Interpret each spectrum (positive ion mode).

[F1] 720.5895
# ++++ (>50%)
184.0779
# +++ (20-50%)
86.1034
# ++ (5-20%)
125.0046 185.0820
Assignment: Likely the lipid PC O-32:0 (C40H82NO7P, [M+H]+). Confidence 0.90. RT = 4.4 min.
Assigned peaks: m/z 184.0779 C12H10NO+

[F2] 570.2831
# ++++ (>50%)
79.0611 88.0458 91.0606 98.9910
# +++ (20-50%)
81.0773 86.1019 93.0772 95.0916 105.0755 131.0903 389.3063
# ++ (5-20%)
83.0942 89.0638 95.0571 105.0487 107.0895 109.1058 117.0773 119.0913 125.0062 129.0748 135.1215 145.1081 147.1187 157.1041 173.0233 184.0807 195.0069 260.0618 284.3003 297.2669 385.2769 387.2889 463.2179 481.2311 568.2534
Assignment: Tentative composition C28H45NO9P+. This spectrum alone may not be enough to confirm it. Much of the strong signal is not assigned to this ion. RT = 4.4 min

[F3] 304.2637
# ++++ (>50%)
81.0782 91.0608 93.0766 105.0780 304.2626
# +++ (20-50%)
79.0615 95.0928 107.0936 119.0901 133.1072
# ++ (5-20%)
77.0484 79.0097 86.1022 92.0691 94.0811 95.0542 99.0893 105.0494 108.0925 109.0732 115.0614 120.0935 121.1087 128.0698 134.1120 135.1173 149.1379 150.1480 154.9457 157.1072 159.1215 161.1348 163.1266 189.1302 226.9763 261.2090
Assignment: Tentative composition C20H34NO+. This scan alone may not settle the call. Much of the strong signal is not assigned to this ion. RT = 4.2 min

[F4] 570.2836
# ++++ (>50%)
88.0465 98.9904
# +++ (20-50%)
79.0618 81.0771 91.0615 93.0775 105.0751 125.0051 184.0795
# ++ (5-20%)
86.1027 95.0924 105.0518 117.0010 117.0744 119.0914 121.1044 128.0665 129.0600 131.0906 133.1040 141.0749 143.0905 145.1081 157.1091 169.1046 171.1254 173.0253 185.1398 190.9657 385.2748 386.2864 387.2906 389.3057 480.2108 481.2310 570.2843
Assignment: Tentative composition C28H45NO9P+. This spectrum alone may not be enough to confirm it. Much of the strong signal is not assigned to this ion. RT = 4.1 min

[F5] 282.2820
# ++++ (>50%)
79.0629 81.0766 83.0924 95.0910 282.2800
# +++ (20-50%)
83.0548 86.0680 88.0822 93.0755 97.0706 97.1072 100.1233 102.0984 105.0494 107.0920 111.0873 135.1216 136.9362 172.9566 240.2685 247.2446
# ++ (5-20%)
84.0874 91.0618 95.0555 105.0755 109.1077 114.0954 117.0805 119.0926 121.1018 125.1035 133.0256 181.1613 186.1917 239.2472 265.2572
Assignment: Losses from the precursor: NH3 to 265.2572, H2O + NH3 to 247.2446. No confident formula. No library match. RT = 4.4 min

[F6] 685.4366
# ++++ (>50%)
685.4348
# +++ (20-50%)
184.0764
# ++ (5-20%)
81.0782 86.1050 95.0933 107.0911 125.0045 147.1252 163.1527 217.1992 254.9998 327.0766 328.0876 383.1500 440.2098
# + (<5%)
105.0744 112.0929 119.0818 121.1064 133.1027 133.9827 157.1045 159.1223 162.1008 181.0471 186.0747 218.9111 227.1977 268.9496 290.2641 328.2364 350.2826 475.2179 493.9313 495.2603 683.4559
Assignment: No confident formula. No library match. RT = 4.3 min

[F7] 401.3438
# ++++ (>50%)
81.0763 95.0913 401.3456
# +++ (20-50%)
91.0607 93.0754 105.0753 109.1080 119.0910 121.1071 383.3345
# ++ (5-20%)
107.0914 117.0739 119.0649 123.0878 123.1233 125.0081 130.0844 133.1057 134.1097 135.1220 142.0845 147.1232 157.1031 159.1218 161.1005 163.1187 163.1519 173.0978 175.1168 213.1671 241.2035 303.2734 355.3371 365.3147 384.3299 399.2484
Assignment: Tentative composition C27H45O2+. This scan alone may not settle the call. Much of the strong signal is not assigned to this ion. RT = 4.4 min

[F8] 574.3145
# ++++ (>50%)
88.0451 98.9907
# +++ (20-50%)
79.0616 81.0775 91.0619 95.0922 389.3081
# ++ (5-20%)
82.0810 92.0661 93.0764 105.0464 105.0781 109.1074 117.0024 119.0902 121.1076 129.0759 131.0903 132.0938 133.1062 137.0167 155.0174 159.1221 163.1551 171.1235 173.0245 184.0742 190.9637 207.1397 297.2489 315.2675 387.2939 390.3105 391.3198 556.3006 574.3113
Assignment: Tentative composition C28H49NO9P+. RT = 4.4 min

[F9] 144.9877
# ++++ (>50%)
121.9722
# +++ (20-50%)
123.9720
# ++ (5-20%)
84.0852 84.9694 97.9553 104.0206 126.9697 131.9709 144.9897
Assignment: Likely inorganic or metal-containing ion. Confidence 0.80. RT = 4.2 min

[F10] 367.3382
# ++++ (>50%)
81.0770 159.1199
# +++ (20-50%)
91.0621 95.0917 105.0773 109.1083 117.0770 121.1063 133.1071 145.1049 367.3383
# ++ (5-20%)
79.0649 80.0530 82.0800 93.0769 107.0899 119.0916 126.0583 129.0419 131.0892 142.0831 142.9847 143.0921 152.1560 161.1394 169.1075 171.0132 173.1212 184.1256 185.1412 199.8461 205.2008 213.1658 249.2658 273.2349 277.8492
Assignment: No confident formula. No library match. RT = 4.4 min

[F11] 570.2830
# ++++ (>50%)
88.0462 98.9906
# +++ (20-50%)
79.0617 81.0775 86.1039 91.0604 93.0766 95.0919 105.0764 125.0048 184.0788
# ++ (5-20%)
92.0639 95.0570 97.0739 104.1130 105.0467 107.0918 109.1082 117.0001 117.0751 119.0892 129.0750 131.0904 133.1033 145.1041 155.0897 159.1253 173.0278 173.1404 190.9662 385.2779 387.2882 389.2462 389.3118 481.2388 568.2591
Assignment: Tentative composition C28H45NO9P+. This spectrum alone may not be enough to confirm it. Much of the strong signal is not assigned to this ion. RT = 4.2 min

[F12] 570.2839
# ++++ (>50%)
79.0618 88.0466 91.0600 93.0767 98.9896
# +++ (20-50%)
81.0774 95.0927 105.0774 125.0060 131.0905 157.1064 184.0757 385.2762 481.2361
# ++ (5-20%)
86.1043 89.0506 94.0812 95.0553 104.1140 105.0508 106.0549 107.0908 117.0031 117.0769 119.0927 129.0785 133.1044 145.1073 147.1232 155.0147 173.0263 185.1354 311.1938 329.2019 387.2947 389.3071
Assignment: Tentative composition C28H45NO9P+. This spectrum alone may not be enough to confirm it. RT = 4.1 min

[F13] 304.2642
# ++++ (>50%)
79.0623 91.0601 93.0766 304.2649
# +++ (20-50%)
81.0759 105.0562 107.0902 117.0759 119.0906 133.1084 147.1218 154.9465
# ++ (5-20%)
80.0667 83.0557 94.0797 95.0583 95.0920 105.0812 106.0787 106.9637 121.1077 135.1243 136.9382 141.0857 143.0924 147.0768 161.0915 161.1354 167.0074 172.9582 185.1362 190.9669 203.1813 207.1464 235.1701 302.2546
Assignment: Tentative composition C20H34NO+. This scan alone may not settle the call. Much of the strong signal is not assigned to this ion. RT = 4.1 min

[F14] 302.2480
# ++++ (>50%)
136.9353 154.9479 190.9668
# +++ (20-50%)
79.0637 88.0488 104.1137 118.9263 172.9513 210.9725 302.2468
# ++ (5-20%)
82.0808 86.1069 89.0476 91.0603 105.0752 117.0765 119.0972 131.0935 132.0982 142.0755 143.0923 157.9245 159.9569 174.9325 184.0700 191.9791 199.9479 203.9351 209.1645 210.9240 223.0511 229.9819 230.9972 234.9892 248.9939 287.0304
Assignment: Tentative composition C20H32NO+. This scan alone may not settle the call. Much of the strong signal is not assigned to this ion. RT = 4.0 min

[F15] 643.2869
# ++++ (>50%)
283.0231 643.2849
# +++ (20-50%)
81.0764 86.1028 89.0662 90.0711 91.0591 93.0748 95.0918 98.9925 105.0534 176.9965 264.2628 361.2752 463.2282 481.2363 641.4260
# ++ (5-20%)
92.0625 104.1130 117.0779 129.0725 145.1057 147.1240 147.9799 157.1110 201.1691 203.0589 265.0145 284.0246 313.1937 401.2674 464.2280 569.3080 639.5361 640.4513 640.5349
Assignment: Tentative composition C29H49NaO12P+. This ion alone may not settle the call. RT = 4.4 min

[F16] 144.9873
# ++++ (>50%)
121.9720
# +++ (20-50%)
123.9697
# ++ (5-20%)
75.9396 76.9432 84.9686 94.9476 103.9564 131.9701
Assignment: Likely inorganic or metal-containing ion. Confidence 0.80. RT = 4.4 min

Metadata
Mass spectrometer: impact
Study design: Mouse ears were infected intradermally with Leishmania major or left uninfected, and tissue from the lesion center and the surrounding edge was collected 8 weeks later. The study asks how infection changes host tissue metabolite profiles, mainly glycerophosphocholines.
Sample: run type: pooled QC; method: aqueous extract, LC-MS positive
Study: Leishmania major ear infection Apr 2017
Repository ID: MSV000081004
